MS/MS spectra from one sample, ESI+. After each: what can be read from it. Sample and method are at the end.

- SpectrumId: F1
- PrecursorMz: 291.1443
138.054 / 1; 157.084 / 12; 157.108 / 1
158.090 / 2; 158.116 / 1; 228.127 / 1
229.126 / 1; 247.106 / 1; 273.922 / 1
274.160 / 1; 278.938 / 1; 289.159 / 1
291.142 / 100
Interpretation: Best ion formula, uncertain: C11H24NaO7+. This ion alone may not settle the call. Estimated probability 0.54. Retention 47 s.
Peaks:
157.084 C6H14NaO3+
291.142 precursor

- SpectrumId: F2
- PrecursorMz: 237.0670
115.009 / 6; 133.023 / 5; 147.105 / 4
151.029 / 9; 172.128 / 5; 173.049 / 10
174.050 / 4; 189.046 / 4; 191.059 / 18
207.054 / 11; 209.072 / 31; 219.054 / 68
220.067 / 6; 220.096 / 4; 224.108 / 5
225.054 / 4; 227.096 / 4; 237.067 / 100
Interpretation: C14H9N2O2+; most likely C14H8N2O2 as [M+H]+. No structure assigned. This scan alone may not settle the call. Estimated probability 0.82. Retention 50 s.
Peaks:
191.059 C13H7N2+ (loss of CH2O2)
207.054 C13H7N2O+ (loss of CH2O)
209.072 C13H9N2O+ (loss of CO)
237.067 precursor
Structure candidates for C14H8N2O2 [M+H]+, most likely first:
O=c1[nH]c2cc3c4c(cccc4c2[nH]c1=O)C=C3 22%
O=c1ccc2nc(O)cc3c4ccccc4n1c23 9%
O=c1cccc(C#CC#Cc2cccc(=O)[nH]2)[nH]1 7%
not listed 62%

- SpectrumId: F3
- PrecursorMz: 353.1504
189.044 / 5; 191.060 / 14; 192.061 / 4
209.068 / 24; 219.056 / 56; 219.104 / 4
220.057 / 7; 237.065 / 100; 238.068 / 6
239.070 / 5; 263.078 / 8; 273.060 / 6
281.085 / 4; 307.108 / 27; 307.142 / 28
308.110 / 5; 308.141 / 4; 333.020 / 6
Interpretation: Best ion formula, uncertain: C20H21N2O4+. Estimated probability 0.71. Retention 52 s.
Peaks:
191.060 C13H7N2+
237.065 C14H9N2O2+
307.108 C18H15N2O3+ (loss of C2H6O)
307.142 C19H19N2O2+ (loss of CH2O2)

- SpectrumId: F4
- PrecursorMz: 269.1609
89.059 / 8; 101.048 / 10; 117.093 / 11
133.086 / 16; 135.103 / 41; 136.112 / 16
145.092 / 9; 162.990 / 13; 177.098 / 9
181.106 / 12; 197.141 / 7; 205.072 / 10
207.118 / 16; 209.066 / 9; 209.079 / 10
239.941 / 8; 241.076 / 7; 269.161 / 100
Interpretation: Best ion formula, uncertain: C11H25O7+. This ion alone may not settle the call. Retention 54 s.

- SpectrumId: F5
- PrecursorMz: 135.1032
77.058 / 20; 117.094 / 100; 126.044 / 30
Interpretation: Best ion formula, uncertain: C6H15O3+. This scan alone may not settle the call. Retention 56 s.

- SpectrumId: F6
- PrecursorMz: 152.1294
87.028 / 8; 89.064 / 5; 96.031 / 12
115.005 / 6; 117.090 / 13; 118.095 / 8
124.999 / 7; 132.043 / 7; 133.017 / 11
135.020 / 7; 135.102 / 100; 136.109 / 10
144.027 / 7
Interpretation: C6H18NO3+; most likely C6H14O3 as [M+NH4]+. No structure assigned. This scan alone may not settle the call. Estimated probability 0.76. Retention 56 s.
Peaks:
117.090 C6H13O2+ (loss of H2O + NH3)
135.102 C6H15O3+ (loss of NH3)
Structure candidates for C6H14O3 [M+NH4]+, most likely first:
1,1'-oxydi-2-propanol, CC(O)COCC(C)O 12%
poly(propylene glycol) macromolecule, CC(O)COC(C)CO 9%
3-(3-hydroxypropoxy)propan-1-ol, OCCCOCCCO 5%
not listed 74%

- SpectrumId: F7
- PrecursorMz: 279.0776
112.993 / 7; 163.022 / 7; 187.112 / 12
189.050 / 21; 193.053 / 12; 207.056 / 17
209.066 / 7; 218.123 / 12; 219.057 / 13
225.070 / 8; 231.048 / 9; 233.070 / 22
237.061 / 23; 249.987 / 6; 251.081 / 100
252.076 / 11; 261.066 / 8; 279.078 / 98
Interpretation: Best ion formula, uncertain: C16H11N2O3+. This scan alone may not settle the call. Estimated probability 0.74. Retention 57 s.
Peaks:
207.056 C13H7N2O+ (loss of C3H4O2)
233.070 C15H9N2O+ (loss of CH2O2)
251.081 C15H11N2O2+ (loss of CO)
261.066 C16H9N2O2+ (loss of H2O)
279.078 precursor

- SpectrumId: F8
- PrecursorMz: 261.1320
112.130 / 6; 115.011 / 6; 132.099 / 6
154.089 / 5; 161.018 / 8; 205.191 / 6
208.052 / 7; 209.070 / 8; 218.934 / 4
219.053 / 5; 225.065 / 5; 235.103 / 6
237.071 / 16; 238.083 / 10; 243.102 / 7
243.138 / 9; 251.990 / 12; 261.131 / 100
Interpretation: Best ion formula, uncertain: C10H22NaO6+. This ion alone may not settle the call. Retention 58 s.

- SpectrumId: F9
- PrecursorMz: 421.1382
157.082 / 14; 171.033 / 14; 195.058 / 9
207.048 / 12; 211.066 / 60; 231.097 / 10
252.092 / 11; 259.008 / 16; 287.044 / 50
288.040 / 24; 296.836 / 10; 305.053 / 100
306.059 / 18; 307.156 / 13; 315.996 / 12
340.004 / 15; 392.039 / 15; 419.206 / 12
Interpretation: Best ion formula, uncertain: C21H22N2NaO6+. This ion alone may not settle the call. Estimated probability 0.56. Retention 59 s.
Peaks:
157.082 C6H14NaO3+
305.053 C15H10N2NaO4+

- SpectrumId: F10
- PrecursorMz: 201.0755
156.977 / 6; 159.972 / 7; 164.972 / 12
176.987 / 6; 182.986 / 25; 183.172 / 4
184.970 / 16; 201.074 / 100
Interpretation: Likely inorganic or metal-containing ion. This scan alone may not settle the call. Estimated probability 0.70. Retention 62 s.

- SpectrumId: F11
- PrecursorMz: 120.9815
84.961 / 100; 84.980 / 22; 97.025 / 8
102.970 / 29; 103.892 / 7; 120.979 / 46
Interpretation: Mass differences fit H2O to 102.970, 2 H2O to 84.961. No formula scored well. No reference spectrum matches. Retention 62 s.

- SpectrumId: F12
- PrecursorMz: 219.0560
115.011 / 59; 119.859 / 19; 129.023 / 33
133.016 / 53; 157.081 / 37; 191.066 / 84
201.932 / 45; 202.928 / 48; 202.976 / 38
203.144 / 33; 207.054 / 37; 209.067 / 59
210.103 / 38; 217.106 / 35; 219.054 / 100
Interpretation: Best ion formula, uncertain: C14H7N2O+. This ion alone may not settle the call. Some main peaks are unassigned, so the spectrum may be mixed. Retention 63 s.

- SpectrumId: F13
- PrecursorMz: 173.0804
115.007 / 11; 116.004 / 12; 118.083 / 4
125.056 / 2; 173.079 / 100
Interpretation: Best ion formula, uncertain: C6H14NaO4+. This ion alone may not settle the call. Retention 64 s.

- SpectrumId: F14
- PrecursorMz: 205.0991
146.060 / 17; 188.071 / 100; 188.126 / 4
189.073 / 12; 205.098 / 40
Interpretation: [M+H]+ of C11H12N2O2, probably Tryptophan, NC(Cc1c[nH]c2ccccc12)C(=O)O. This scan alone may not settle the call. Estimated probability 0.70. Retention 65 s.
Peaks:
146.060 C9H8NO+ (loss of C2H5NO)
188.071 C11H10NO2+ (loss of NH3)
205.098 precursor
Structure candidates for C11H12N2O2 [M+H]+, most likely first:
Tryptophan, NC(Cc1c[nH]c2ccccc12)C(=O)O 70%
not listed 30%

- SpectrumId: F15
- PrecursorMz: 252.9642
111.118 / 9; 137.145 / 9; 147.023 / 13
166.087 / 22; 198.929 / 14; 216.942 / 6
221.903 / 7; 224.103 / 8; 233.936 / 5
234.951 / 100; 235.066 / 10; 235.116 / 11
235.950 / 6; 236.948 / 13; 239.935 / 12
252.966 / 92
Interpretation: Likely inorganic or metal-containing ion. This scan alone may not settle the call. Estimated probability 0.78. Retention 66 s.

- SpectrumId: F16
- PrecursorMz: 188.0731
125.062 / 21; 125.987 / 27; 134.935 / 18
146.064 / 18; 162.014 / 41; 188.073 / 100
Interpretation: Ion formula C11H10NO2+; adduct and structure open. This scan alone may not settle the call. Retention 68 s.

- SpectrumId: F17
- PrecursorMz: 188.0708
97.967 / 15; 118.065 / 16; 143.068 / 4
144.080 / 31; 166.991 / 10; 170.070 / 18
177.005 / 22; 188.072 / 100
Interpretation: Best ion formula, uncertain: C11H10NO2+. Retention 69 s.

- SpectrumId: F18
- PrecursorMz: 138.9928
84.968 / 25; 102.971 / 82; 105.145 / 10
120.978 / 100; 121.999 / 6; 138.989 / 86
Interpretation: Probably not a sample metabolite as such: calcium adduct ion, CaCH7O5+. Estimated probability 0.79. Retention 71 s.

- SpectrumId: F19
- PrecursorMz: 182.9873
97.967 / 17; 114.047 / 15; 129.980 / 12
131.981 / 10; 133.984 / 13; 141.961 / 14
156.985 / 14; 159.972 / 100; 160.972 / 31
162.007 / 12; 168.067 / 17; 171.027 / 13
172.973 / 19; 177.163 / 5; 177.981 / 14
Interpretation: Best ion formula, uncertain: C9H4NaOS+. This scan alone may not settle the call. Some main peaks are unassigned, so the spectrum may be mixed. Retention 71 s.

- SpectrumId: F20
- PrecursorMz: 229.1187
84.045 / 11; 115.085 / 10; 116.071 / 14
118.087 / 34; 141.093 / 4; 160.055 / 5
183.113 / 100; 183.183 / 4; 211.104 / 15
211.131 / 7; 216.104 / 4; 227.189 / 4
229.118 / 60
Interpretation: C10H17N2O4+; most likely C10H16N2O4 as [M+H]+. No structure assigned. Estimated probability 0.83. Retention 73 s.
Peaks:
84.045 C4H6NO+
115.085 C5H11N2O+
116.071 C5H10NO2+
118.087 C5H12NO2+
141.093 C8H13O2+ (loss of C2H4N2O2)
183.113 C9H15N2O2+ (loss of CH2O2)
229.118 precursor
Structure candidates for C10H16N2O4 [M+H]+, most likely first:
Pyroglutamylvaline, CC(C)C(NC(=O)C1CCC(=O)N1)C(=O)O 25%
not listed 75%

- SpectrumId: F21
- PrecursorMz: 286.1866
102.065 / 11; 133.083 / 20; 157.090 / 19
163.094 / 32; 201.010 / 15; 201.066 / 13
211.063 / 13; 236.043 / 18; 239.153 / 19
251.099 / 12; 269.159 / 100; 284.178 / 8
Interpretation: Ion formula C11H28NO7+; adduct and structure open. This scan alone may not settle the call. Retention 73 s.

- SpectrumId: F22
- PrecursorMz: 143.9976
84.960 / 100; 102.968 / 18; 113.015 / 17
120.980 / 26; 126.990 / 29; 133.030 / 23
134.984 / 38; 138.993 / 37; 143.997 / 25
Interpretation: Likely inorganic or metal-containing ion. This scan alone may not settle the call. Estimated probability 0.63. Retention 74 s.

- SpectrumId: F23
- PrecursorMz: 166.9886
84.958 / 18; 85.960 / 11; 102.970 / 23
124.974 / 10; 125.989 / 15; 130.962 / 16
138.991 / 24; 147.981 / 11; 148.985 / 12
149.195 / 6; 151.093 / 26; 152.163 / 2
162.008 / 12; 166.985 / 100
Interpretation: Likely inorganic or metal-containing ion. This scan alone may not settle the call. Estimated probability 0.74. Retention 74 s.

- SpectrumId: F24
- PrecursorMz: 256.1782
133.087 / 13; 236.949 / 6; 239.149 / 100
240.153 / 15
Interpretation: [M+NH4]+ of C10H22O6, probably pentaethylene glycol, OCCOCCOCCOCCOCCO. Estimated probability 0.90. Retention 82 s.
Peaks:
133.087 C6H13O3+ (piece *CCOCCOCCO)
239.149 C10H23O6+ (loss of NH3)
Structure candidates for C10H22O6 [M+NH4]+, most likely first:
pentaethylene glycol, OCCOCCOCCOCCOCCO 90%
not listed 10%

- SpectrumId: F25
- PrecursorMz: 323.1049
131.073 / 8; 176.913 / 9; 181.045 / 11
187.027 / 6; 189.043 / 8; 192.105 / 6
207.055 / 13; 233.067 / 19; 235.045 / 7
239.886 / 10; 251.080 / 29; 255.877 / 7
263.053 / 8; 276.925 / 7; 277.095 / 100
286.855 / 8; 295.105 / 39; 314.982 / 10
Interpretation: Best ion formula, uncertain: C18H15N2O4+. This scan alone may not settle the call. Estimated probability 0.72. Retention 83 s.
Peaks:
207.055 C13H7N2O+
251.080 C15H11N2O2+ (loss of C3H4O2)
277.095 C17H13N2O2+ (loss of CH2O2)
295.105 C17H15N2O3+ (loss of CO)
Structure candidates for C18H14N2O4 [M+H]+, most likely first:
CC(C(=O)O)N1C(=O)c2ccccc2N2C(=O)c3ccccc3C21 (in silico) 12%
not listed 88%

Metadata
Species: Homo sapiens
Instrument: maXis
Extract: ethanol-water 1:1
Clinical group: healthy
Method: C18 reverse phase, ESI positive, maXis
Material: facial skin swab
Data set: Shiseido skin samples
